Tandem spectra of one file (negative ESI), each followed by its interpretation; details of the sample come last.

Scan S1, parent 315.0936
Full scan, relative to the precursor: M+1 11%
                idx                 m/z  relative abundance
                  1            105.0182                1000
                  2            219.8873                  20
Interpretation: Best ion formula, uncertain: C10H19O11-. A better scan would help confirm this. (p = 0.80). RT 7.7 min. Energy setting: 30.
Peak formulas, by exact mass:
- m/z 105.0182 C3H5O4-

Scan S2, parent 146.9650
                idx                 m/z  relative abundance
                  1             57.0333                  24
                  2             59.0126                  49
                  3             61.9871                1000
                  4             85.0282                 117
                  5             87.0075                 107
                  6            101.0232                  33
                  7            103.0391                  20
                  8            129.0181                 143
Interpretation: Likely inorganic or metal-containing ion. A better scan would help confirm this. (p = 0.76). RT 7.7 min. Energy setting: 30.

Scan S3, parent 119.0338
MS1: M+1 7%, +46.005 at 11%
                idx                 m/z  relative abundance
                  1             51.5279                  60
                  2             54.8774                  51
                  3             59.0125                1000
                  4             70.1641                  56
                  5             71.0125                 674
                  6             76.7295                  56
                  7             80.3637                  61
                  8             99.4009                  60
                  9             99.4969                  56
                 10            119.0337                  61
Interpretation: The ion is C4H7O4-. (p = 0.92). RT 7.7 min. Energy setting: 30.
Peak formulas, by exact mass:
- m/z 119.0337 C4H7O4- precursor
- m/z 71.0125 C3H3O2-
- m/z 59.0125 C2H3O2-

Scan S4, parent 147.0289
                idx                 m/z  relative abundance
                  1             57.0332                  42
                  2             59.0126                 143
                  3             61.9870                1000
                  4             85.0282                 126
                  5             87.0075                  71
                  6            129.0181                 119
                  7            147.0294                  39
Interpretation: The ion is C5H7O5-. Much of the strong signal is not assigned to this ion. The spectrum may be mixed. RT 7.7 min. Energy setting: 30.

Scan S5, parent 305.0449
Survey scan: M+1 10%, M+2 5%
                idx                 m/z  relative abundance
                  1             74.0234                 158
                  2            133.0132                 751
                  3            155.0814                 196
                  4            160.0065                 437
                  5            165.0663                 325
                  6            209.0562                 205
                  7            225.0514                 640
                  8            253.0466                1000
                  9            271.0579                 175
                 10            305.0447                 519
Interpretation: Best ion formula, uncertain: C10H13N2O7S-. (p = 0.81). RT 7.7 min. Energy setting: 30.
Peak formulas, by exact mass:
- m/z 305.0447 C10H13N2O7S- precursor
- m/z 209.0562 C9H9N2O4-
- m/z 165.0663 C8H9N2O2-
- m/z 160.0065 C5H6NO3S-
- m/z 155.0814 C7H11N2O2-
- m/z 133.0132 C4H5O5-
- m/z 74.0234 C2H4NO2-

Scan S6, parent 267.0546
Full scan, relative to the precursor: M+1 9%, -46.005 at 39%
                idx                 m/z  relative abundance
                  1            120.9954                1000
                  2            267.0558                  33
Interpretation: Best ion formula, uncertain: C9H15O7S-. A better scan would help confirm this. (p = 0.80). RT 7.7 min. Energy setting: 30.
Peak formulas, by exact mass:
- m/z 120.9954 C3H5O3S-

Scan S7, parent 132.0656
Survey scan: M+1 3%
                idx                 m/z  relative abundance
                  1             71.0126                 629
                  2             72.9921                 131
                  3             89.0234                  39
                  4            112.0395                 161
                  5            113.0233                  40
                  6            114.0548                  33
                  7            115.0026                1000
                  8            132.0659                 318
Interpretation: Best ion formula, uncertain: C5H10NO3-. RT 7.7 min. Energy setting: 30.

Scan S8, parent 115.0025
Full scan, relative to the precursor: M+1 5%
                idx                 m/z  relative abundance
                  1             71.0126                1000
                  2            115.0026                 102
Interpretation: Likely formula C4H4O4 ([M-H]-, ion C4H3O4-). A better scan would help confirm this. (p = 0.71). RT 7.7 min. Energy setting: 30.
Chance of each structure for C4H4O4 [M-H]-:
- Fumaric acid, O=C(O)C=CC(=O)O 0.33
- 2-oxooxetane-3-carboxylic acid, O=C(O)C1COC1=O 0.05
- 3-hydroxy-4-oxobut-2-enoic acid, O=CC(O)=CC(=O)O 0.03
- something else 0.59
Peak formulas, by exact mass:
- m/z 115.0026 C4H3O4- precursor
- m/z 71.0126 C3H3O2-

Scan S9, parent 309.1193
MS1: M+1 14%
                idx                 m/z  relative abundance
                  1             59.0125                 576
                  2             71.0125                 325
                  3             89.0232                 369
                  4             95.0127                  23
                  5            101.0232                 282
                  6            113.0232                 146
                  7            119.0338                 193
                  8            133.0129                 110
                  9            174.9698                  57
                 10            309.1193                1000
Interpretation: Formula candidates: C12H21O9- (81% of fragment height); C13H17N4O5- (85% of fragment height). Under C12H21O9-: assigned ions: 133.0129 C4H5O5-, 119.0338 C4H7O4-, 113.0232 C5H5O3-, 101.0232 C4H5O3-, 89.0232 C3H5O3-, 71.0125 C3H3O2-, 59.0125 C2H3O2-. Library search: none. RT 7.7 min. Energy setting: 30.

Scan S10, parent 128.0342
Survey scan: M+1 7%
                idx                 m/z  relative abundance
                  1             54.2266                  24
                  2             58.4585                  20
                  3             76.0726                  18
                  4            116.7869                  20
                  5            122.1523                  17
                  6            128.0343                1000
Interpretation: The ion is C5H6NO3-. A better scan would help confirm this. RT 7.7 min. Energy setting: 30.

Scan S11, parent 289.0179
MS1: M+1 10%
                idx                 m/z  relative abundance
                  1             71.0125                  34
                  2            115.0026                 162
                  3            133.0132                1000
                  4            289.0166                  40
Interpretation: Best ion formula, uncertain: C10H9O10-. (p = 0.56). RT 7.8 min. Energy setting: 30.
Chance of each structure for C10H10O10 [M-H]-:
- O=CCC1(O)CC(=O)OC(C(=O)O)CC(=O)OOC1=O 0.10
- 1,4,7,10,13-pentaoxacyclopentadecane-2,5,8,11,14-pentone, O=C1COC(=O)COC(=O)COC(=O)COC(=O)CO1 0.04
- something else 0.86
Peak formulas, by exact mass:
- m/z 289.0166 C10H9O10- precursor
- m/z 133.0132 C4H5O5-
- m/z 115.0026 C4H3O4-

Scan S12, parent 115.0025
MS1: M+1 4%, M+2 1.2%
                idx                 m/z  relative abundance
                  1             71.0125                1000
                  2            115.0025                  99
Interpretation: Likely formula C4H4O4 ([M-H]-, ion C4H3O4-). A better scan would help confirm this. (p = 0.85). RT 7.8 min. Energy setting: 30.
Chance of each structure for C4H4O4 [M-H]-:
- Fumaric acid, O=C(O)C=CC(=O)O 0.33
- 3-hydroxy-4-oxobut-2-enoic acid, O=CC(O)=CC(=O)O 0.03
- 2-methyl-3-oxooxirane-2-carboxylic acid, CC1(C(=O)O)OC1=O 0.03
- something else 0.61
Peak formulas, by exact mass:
- m/z 115.0025 C4H3O4- precursor
- m/z 71.0125 C3H3O2-

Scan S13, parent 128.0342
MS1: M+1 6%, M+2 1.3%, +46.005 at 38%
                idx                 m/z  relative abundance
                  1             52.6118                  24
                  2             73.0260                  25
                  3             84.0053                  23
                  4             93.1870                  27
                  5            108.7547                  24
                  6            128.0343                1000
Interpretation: The ion is C5H6NO3-. A better scan would help confirm this. RT 7.8 min. Energy setting: 30.

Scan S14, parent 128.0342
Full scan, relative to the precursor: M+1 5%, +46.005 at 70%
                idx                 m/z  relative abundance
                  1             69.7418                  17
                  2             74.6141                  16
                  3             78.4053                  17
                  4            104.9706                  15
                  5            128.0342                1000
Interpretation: Best ion formula, uncertain: C5H6NO3-. A better scan would help confirm this. RT 7.9 min. Energy setting: 30.

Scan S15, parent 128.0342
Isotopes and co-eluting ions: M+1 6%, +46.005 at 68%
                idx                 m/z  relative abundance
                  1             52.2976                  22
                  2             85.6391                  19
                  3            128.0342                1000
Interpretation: Best ion formula, uncertain: C5H6NO3-. A better scan would help confirm this. RT 7.9 min. Energy setting: 30.

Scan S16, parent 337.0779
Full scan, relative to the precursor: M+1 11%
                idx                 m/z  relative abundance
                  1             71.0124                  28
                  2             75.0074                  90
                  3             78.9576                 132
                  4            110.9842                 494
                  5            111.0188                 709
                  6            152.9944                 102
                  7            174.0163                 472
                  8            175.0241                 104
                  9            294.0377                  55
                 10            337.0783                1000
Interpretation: Precursor loses C6H10O5 to 175.0241. By mass alone: 75.0074 C2H3O3-. Formula candidates: C11H18N2O8P- (97% of fragment height). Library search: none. RT 7.9 min. Energy setting: 30.

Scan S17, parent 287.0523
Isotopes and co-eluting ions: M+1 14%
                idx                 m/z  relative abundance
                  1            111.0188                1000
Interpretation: Best ion formula, uncertain: C10H11N2O8-. A better scan would help confirm this. (p = 0.80). RT 8.0 min. Energy setting: 30.
Peak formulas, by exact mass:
- m/z 111.0188 C4H3N2O2-

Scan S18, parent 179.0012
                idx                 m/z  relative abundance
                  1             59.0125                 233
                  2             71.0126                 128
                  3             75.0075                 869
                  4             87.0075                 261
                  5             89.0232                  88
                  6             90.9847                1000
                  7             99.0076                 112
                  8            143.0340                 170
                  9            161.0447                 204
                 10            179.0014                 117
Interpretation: Formula candidates: C5H7O5S- (86% of fragment height). Top candidate: [M-H]- of C5H8O5S. Under C5H7O5S-: main product ions: 99.0076 C4H3O3-, 90.9847 C2H3O2S-, 89.0232 C3H5O3-, 87.0075 C3H3O3-, 75.0075 C2H3O3-, 71.0126 C3H3O2-, 59.0125 C2H3O2-. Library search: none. The spectrum may be mixed. RT 8.0 min. Energy setting: 30.

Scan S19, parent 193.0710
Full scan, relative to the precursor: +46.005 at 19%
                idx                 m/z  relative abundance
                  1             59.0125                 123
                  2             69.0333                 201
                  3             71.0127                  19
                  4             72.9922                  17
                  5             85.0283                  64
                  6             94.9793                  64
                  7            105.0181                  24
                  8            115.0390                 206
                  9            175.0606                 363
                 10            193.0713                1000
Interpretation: Best ion formula, uncertain: C7H13O6-. (p = 0.70). RT 8.0 min. Energy setting: 30.
Chance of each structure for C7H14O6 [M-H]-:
- 2,4,6,7-tetrahydroxyheptanoic acid, O=C(O)C(O)CC(O)CC(O)CO 0.28
- 3,5,6,7-tetrahydroxyheptanoic acid, O=C(O)CC(O)CC(O)C(O)CO 0.09
- 4,5,6,7-tetrahydroxyheptanoic acid, O=C(O)CCC(O)C(O)C(O)CO 0.08
- 2,5,6,7-tetrahydroxyheptanoic acid, O=C(O)C(O)CCC(O)C(O)CO 0.06
- 2,3,4,6-tetrahydroxy-5-methylhexanoic acid, CC(CO)C(O)C(O)C(O)C(=O)O 0.03
- something else 0.46
Peak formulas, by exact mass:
- m/z 193.0713 C7H13O6- precursor
- m/z 175.0606 C7H11O5-
- m/z 115.0390 C5H7O3-
- m/z 105.0181 C3H5O4-
- m/z 85.0283 C4H5O2-
- m/z 72.9922 C2HO3-
- m/z 71.0127 C3H3O2-
- m/z 69.0333 C4H5O-
- m/z 59.0125 C2H3O2-

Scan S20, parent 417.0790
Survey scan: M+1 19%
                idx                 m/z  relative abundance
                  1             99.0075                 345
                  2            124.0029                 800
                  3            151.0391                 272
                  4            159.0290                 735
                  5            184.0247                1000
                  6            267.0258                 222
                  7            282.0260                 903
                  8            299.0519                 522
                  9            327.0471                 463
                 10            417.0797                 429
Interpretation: Formula candidates: C16H21N2O7S2- (96% of fragment height). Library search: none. RT 8.0 min. Energy setting: 30.

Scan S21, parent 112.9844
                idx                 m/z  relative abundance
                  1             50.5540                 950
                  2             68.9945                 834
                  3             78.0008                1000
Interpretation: The ion is C2F3O2-. A better scan would help confirm this. Much of the strong signal is not assigned to this ion. RT 8.0 min. Energy setting: 30.

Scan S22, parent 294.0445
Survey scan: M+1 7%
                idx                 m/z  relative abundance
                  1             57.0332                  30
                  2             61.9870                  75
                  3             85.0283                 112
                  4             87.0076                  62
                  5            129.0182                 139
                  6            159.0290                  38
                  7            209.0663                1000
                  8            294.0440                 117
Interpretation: Formula candidates: C13H12NO5S- (100% of fragment height). Top candidate: [M-H]- of C13H13NO5S. Under C13H12NO5S-: fragments: 129.0182 C5H5O4-, 87.0076 C3H3O3-, 85.0283 C4H5O2-. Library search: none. RT 8.0 min. Energy setting: 30.

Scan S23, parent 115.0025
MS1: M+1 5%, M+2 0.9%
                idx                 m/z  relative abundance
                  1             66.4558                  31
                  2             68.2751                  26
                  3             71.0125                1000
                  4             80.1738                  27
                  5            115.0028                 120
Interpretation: Likely formula C4H4O4 ([M-H]-, ion C4H3O4-). A better scan would help confirm this. (p = 0.79). RT 8.0 min. Energy setting: 30.
Chance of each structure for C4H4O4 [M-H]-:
- Fumaric acid, O=C(O)C=CC(=O)O 0.33
- 2-oxooxetane-3-carboxylic acid, O=C(O)C1COC1=O 0.05
- 3-hydroxy-4-oxobut-2-enoic acid, O=CC(O)=CC(=O)O 0.03
- something else 0.59
Peak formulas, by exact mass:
- m/z 115.0028 C4H3O4- precursor
- m/z 71.0125 C3H3O2-

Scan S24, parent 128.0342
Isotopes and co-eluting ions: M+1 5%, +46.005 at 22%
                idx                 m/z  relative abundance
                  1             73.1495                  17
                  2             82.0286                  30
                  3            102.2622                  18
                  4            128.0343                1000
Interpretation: The ion is C5H6NO3-. A better scan would help confirm this. RT 8.0 min. Energy setting: 30.

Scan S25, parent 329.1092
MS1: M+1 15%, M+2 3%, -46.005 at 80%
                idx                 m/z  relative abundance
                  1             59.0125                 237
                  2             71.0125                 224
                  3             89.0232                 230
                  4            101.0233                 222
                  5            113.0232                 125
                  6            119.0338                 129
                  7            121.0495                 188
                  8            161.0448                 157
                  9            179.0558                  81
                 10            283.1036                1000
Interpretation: The ion is C11H21O11-. (p = 1.00). RT 8.0 min. Energy setting: 30.
Peak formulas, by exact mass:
- m/z 179.0558 C6H11O6-
- m/z 161.0448 C6H9O5-
- m/z 121.0495 C4H9O4-
- m/z 119.0338 C4H7O4-
- m/z 113.0232 C5H5O3-
- m/z 101.0233 C4H5O3-
- m/z 89.0232 C3H5O3-
- m/z 71.0125 C3H3O2-
- m/z 59.0125 C2H3O2-

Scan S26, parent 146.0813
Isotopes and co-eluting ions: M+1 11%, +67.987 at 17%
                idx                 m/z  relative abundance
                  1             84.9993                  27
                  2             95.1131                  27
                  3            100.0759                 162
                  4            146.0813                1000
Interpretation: Best ion formula, uncertain: C6H12NO3-. (p = 0.81). RT 8.0 min. Energy setting: 30.
Peak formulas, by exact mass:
- m/z 146.0813 C6H12NO3- precursor
- m/z 100.0759 C5H10NO-

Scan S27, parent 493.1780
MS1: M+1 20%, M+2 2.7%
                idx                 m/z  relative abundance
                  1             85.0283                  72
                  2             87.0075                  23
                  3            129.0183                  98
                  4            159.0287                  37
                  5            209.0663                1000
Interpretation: Formula candidates: C18H29N4O12- (91% of fragment height). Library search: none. RT 8.1 min. Energy setting: 30.

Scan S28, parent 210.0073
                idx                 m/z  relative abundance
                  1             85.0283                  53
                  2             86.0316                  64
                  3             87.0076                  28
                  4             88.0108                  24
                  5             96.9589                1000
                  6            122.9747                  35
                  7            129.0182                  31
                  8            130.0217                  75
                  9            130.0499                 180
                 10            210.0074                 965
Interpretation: Likely formula C5H9NO6S ([M-H]-, ion C5H8NO6S-). (p = 0.72) The spectrum may be mixed. RT 8.1 min. Energy setting: 30.
Peak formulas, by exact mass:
- m/z 210.0074 C5H8NO6S- precursor
- m/z 130.0499 C5H8NO3-
- m/z 96.9589 HO4S-
- m/z 85.0283 C4H5O2-

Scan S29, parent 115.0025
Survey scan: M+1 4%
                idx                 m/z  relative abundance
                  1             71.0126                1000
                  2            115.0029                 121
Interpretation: [M-H-H2O]- of C4H6O5, probably Malic acid, O=C(O)CC(O)C(=O)O. This ion alone may not settle the call. (p = 0.73). RT 8.1 min. Energy setting: 30.
Peak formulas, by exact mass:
- m/z 115.0029 C4H3O4- precursor
- m/z 71.0126 C3H3O2-

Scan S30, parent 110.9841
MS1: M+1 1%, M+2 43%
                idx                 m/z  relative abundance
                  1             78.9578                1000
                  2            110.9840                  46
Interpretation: Tentatively Methyl dihydrogen phosphate, COP(=O)(O)O (CH5O4P, [M-H]-). A better scan would help confirm this. (p = 0.69). RT 8.1 min. Energy setting: 30.
Chance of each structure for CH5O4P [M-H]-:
- Methyl dihydrogen phosphate, COP(=O)(O)O 0.69
- something else 0.31
Peak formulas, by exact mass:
- m/z 110.9840 CH4O4P- precursor
- m/z 78.9578 O3P-

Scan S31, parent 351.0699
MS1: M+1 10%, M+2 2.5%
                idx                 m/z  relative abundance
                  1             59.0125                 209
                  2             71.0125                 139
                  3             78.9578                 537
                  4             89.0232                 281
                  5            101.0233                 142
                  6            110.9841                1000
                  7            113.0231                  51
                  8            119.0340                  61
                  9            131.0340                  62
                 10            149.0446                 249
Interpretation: Formula candidates: C9H20O12P- (97% of fragment height); C10H16N4O8P- (100% of fragment height). Top candidate: [M-H]- of C9H21O12P. Under C9H20O12P-: assigned ions: 149.0446 C5H9O5-, 131.0340 C5H7O4-, 119.0340 C4H7O4-, 113.0231 C5H5O3-, 110.9841 CH4O4P-, 101.0233 C4H5O3-, 89.0232 C3H5O3-, 78.9578 O3P-, 71.0125 C3H3O2-, 59.0125 C2H3O2-. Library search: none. RT 8.1 min. Energy setting: 30.

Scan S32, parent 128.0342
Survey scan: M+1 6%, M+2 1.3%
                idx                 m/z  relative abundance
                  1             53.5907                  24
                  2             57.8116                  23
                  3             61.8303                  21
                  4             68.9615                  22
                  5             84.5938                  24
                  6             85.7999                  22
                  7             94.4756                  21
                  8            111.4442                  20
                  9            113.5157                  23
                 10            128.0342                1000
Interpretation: Best ion formula, uncertain: C5H6NO3-. A better scan would help confirm this. RT 8.1 min. Energy setting: 30.

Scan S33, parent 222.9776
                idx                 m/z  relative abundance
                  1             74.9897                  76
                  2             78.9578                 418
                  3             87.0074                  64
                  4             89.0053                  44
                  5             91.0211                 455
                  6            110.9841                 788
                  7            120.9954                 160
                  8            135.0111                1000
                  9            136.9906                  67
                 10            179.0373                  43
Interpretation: The ion is C2H9O8P2-. Much of the strong signal is not assigned to this ion. The spectrum may be mixed. RT 8.1 min. Energy setting: 30.

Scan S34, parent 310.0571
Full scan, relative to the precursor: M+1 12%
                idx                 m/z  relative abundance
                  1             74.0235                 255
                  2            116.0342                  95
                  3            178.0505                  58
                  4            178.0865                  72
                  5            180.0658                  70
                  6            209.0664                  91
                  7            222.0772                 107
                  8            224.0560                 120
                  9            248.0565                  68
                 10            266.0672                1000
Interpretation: Likely formula C13H13NO8 ([M-H]-, ion C13H12NO8-). RT 8.1 min. Energy setting: 30.

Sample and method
Sample origin: Arabidopsis thaliana
Mass spectrometer: Thermo Q Exactive HF hybrid Orbitrap
Preparation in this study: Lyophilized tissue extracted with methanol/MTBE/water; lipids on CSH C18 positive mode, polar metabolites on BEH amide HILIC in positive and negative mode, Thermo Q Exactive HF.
Method: HILIC amide, negative mode
Material: plant tissue
Study: Arabidopsis Nit1 knockout metabolomics
Repository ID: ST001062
